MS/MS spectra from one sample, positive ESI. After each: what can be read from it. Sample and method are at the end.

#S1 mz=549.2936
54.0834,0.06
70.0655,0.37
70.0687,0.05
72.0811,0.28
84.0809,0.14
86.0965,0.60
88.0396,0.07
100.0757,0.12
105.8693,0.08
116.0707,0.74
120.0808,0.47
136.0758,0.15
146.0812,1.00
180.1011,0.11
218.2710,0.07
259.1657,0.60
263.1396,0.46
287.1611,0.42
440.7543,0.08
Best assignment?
C27H41N4O8+; most likely C27H40N4O8 as [M+H]+. No structure assigned. tR 177 s.
Peak formulas, by exact mass: 70.0655 C4H8N+ | 72.0811 C4H10N+ | 84.0809 C5H10N+ | 86.0965 C5H12N+ | 88.0396 C3H6NO2+ | 100.0757 C5H10NO+ | 116.0707 C5H10NO2+ | 120.0808 C8H10N+ | 136.0758 C8H10NO+ | 146.0812 C6H12NO3+ | 180.1011 C10H14NO2+ | 259.1657 C12H23N2O4+ | 263.1396 C14H19N2O3+ | 287.1611 C13H23N2O5+

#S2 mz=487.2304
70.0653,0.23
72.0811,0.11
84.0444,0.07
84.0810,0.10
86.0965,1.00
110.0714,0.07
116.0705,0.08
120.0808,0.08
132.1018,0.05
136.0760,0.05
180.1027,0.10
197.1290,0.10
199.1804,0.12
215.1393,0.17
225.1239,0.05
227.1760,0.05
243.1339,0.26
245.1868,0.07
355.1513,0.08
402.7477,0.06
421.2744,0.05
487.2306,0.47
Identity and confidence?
Fragments with one fitting formula: 132.1018 C6H14NO2+, 120.0808 C8H10N+, 116.0705 C5H10NO2+, 110.0714 C5H8N3+, 86.0965 C5H12N+, 84.0810 C5H10N+, 84.0444 C4H6NO+, 72.0811 C4H10N+, 70.0653 C4H8N+. No confident formula. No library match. tR 179 s.

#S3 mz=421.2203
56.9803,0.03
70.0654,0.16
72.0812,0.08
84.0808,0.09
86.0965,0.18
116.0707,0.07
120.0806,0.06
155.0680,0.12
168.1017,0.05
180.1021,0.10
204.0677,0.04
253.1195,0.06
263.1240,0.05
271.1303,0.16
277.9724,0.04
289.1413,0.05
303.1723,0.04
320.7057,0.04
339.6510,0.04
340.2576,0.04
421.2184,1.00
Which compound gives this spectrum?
Fragments with one fitting formula: 120.0806 C8H10N+, 116.0707 C5H10NO2+, 86.0965 C5H12N+, 84.0808 C5H10N+, 72.0812 C4H10N+, 70.0654 C4H8N+. No confident formula. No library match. tR 179 s.

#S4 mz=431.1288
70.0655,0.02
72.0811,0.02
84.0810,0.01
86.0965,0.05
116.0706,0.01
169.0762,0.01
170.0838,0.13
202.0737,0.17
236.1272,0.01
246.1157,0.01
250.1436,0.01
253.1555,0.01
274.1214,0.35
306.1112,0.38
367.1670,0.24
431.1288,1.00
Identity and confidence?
Tentative composition C22H19N6O2S+. tR 175 s.
Candidates for C22H18N6O2S [M+H]+, with the chance of each: 0.16 O=S(=O)(Nc1ccccn1)c1ccc(N=Nc2ccc(Nc3ccncc3)cc2)cc1 (in silico) | 0.84 none of these
Peak formulas, by exact mass: 70.0655 C4H8N+ | 72.0811 C4H10N+ | 170.0838 C11H10N2+• | 202.0737 C11H10N2O2+• | 274.1214 C17H14N4+• | 306.1112 C17H14N4O2+• | 367.1670 C22H19N6+ | 431.1288 C22H19N6O2S+ precursor

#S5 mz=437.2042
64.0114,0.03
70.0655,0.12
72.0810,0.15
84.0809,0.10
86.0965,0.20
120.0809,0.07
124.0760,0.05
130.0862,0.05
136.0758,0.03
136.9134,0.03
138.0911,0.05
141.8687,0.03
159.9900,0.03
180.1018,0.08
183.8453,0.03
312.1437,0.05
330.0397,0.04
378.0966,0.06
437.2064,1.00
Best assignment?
Fragments with one fitting formula: 138.0911 C8H12NO+, 136.0758 C8H10NO+, 130.0862 C6H12NO2+, 124.0760 C7H10NO+, 120.0809 C8H10N+, 86.0965 C5H12N+, 84.0809 C5H10N+, 72.0810 C4H10N+, 70.0655 C4H8N+. No confident formula. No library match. tR 184 s.

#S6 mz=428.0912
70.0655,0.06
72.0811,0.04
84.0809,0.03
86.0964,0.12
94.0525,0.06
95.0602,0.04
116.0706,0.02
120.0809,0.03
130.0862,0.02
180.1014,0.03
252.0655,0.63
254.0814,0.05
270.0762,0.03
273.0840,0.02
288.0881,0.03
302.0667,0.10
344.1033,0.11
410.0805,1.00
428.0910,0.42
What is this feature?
Mass differences fit H2O to 410.0805. Ranked ion formulas (unconfirmed): C20H18N3O6S+, score 0.70. The first would be C20H17N3O6S as [M+H]+. Under C20H18N3O6S+: fragments: 410.0805 C20H16N3O5S+, 344.1033 C20H14N3O3+, 302.0667 C15H12NO6+, 95.0602 C5H7N2+, 70.0655 C4H8N+. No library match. tR 182 s.

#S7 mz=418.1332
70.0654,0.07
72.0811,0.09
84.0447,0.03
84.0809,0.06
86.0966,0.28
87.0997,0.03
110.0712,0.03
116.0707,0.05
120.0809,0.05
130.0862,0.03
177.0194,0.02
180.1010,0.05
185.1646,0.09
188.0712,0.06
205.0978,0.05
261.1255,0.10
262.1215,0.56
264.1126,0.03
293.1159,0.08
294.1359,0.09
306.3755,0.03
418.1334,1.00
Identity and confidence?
Fragments with one fitting formula: 120.0809 C8H10N+, 116.0707 C5H10NO2+, 110.0712 C5H8N3+, 86.0966 C5H12N+, 84.0809 C5H10N+, 84.0447 C4H6NO+, 72.0811 C4H10N+, 70.0654 C4H8N+. Ranked ion formulas (unconfirmed): C22H20N5O2S+, score 0.23. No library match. tR 175 s.

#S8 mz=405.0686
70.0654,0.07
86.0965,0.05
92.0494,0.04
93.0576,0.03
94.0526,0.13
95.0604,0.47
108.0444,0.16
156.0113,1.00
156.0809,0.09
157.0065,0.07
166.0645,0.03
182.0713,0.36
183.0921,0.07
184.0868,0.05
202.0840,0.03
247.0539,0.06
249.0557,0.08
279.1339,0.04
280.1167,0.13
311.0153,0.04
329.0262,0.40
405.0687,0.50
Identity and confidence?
[M+H]+ of C17H16N4O4S2, probably Nc1ccc(S(=O)(=O)Nc2ccc(S(=O)(=O)Nc3ccccn3)cc2)cc1. tR 182 s.
Candidates for C17H16N4O4S2 [M+H]+, with the chance of each: 0.76 Nc1ccc(S(=O)(=O)Nc2ccc(S(=O)(=O)Nc3ccccn3)cc2)cc1 | 0.24 none of these
Peak formulas, by exact mass: 70.0654 C4H8N+ | 94.0526 C5H6N2+• | 95.0604 C5H7N2+ | 108.0444 C6H6NO+ | 156.0113 C6H6NO2S+ | 156.0809 C11H10N+ | 157.0065 C5H5N2O2S+ | 182.0713 C11H8N3+ | 184.0868 C11H10N3+ | 311.0153 C12H11N2O4S2+ | 405.0687 C17H17N4O4S2+ precursor

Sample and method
Organism: Homo sapiens
Acquired on: Q Exactive
Time: 14 days before diet
Clinical group: rheumatoid arthritis
Material: feces
Treatment: Rox diet
Title: Pilot Data - Human Rheumatoid arthritis
